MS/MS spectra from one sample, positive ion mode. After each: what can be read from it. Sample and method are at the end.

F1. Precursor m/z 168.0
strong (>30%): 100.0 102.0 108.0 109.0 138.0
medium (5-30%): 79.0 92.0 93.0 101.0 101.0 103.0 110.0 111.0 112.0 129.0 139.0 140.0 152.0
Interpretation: Likely magnesium adduct ion: MgC5H8N2OS+. Confidence 0.67. RT 85 s.

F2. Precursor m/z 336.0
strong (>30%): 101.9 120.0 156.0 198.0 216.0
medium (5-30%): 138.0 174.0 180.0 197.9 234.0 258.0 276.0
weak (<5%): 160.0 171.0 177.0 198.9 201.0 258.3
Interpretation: Likely inorganic or metal-containing ion. Confidence 0.80. RT 201 s.

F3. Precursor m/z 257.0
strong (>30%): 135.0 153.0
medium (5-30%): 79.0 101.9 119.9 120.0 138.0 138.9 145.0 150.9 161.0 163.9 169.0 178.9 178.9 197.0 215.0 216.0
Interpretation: Likely inorganic or metal-containing ion. This scan alone may not settle the call. Confidence 0.74. RT 160 s.

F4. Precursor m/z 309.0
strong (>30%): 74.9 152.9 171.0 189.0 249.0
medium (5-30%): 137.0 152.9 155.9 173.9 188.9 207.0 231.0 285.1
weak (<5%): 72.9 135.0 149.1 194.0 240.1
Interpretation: Likely inorganic or metal-containing ion. Confidence 0.80. RT 194 s.

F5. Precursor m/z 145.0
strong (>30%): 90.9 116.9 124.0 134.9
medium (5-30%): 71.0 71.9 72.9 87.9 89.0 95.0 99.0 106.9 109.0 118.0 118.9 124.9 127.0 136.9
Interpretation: Likely inorganic or metal-containing ion. Confidence 0.80. RT 47 s.

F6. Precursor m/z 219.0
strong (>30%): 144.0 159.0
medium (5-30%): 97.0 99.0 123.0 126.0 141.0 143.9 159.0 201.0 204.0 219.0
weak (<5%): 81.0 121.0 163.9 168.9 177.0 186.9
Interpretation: Likely inorganic or metal-containing ion. This scan alone may not settle the call. Confidence 0.71. RT 135 s.

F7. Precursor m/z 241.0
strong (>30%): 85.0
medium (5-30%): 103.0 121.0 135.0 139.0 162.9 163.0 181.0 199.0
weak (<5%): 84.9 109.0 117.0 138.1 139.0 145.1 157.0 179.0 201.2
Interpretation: Likely inorganic or metal-containing ion. Confidence 0.80. RT 159 s.

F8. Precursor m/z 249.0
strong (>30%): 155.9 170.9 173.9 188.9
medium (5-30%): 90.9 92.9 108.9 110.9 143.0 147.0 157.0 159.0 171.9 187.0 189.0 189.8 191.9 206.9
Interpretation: Likely inorganic or metal-containing ion. This scan alone may not settle the call. Confidence 0.75. RT 200 s.

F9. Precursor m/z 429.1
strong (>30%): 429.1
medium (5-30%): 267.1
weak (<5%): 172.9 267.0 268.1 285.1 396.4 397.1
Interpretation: C17H26NaO11+; most likely C17H26O11 as [M+Na]+. No structure assigned. This scan alone may not settle the call. Confidence 0.86. RT 115 s.

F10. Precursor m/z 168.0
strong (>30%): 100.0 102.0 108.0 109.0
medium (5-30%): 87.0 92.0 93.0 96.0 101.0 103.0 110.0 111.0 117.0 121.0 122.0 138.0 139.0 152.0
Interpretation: Likely magnesium adduct ion: MgC5H8N2OS+. Confidence 0.67. RT 214 s.

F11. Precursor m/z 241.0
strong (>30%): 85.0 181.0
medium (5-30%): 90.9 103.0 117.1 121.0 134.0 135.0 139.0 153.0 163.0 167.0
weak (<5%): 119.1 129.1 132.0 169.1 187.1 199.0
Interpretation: Likely inorganic or metal-containing ion. Confidence 0.80. RT 193 s.

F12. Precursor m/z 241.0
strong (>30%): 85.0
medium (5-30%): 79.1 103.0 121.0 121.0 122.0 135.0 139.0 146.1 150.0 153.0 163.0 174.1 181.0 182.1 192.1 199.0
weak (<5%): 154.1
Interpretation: Likely inorganic or metal-containing ion. This scan alone may not settle the call. Confidence 0.76. RT 113 s.

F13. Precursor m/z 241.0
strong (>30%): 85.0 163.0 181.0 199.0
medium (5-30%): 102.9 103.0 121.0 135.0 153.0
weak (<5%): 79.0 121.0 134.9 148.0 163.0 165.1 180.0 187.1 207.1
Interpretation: Likely inorganic or metal-containing ion. Confidence 0.80. RT 37 s.

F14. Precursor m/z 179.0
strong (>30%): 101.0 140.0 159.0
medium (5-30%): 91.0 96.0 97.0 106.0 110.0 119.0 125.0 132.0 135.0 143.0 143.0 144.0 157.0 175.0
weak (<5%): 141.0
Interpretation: Best ion formula, uncertain: C4H12NaO2S2+. This ion alone may not settle the call. RT 39 s.

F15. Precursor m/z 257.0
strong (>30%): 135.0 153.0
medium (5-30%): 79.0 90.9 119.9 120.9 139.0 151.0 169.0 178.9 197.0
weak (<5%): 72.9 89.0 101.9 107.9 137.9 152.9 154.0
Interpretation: Likely inorganic or metal-containing ion. Confidence 0.80. RT 99 s.

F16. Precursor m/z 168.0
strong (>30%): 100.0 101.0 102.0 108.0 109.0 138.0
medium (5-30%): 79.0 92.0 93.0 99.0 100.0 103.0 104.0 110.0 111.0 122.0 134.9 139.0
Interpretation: Likely magnesium adduct ion: MgC5H8N2OS+. Confidence 0.67. RT 43 s.

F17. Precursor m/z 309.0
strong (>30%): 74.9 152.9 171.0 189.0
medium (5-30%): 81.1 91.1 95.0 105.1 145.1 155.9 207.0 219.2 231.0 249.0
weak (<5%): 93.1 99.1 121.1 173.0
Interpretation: Likely inorganic or metal-containing ion. Confidence 0.80. RT 222 s.

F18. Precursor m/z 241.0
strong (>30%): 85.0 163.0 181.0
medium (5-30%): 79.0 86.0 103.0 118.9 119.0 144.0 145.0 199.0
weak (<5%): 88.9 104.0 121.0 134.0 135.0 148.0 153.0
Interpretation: Likely inorganic or metal-containing ion. Confidence 0.80. RT 72 s.

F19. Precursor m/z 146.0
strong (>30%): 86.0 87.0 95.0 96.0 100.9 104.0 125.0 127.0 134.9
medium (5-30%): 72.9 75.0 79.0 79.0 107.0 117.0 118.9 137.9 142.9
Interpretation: Likely inorganic or metal-containing ion. This scan alone may not settle the call. Confidence 0.76. RT 62 s.

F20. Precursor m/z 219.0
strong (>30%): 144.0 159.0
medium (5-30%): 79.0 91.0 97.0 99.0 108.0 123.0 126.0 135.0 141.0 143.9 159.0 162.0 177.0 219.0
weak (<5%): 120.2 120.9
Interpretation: Likely inorganic or metal-containing ion. This scan alone may not settle the call. Confidence 0.57. RT 51 s.

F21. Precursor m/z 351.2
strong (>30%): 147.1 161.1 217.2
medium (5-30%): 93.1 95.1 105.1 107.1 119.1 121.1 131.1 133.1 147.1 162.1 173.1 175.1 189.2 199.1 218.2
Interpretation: C20H31O5+; most likely C20H30O5 as [M+H]+. No structure assigned. Class: Prenol lipids. Confidence 0.82. RT 187 s.
Ranked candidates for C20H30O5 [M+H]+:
CC(C)=C1CC2(C)C(=CC1=O)CCC(OC(=O)C(C)(O)C(C)O)C2C (in silico) (10%)
not listed (90%)

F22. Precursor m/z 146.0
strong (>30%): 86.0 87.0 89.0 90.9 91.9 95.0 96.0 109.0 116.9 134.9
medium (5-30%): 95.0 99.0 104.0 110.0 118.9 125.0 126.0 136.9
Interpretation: Likely inorganic or metal-containing ion. This scan alone may not settle the call. Confidence 0.76. RT 136 s.

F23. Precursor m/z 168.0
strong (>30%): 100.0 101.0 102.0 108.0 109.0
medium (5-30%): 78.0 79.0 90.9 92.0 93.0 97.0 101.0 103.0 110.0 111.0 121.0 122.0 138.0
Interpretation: Likely magnesium adduct ion: MgC5H8N2OS+. Confidence 0.67. RT 134 s.

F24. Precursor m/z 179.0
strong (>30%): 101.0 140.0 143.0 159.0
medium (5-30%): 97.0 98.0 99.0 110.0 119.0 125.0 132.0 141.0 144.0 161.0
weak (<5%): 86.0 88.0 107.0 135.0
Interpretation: Best ion formula, uncertain: C4H12NaO2S2+. This scan alone may not settle the call. RT 84 s.

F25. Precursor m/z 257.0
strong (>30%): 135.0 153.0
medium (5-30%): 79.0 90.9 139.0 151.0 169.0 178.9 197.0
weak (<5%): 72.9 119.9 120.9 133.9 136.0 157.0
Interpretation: Likely inorganic or metal-containing ion. Confidence 0.80. RT 38 s.

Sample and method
Acquired on: Maxis II HD Bruker q-TOF
Sample: run type: standard
Project: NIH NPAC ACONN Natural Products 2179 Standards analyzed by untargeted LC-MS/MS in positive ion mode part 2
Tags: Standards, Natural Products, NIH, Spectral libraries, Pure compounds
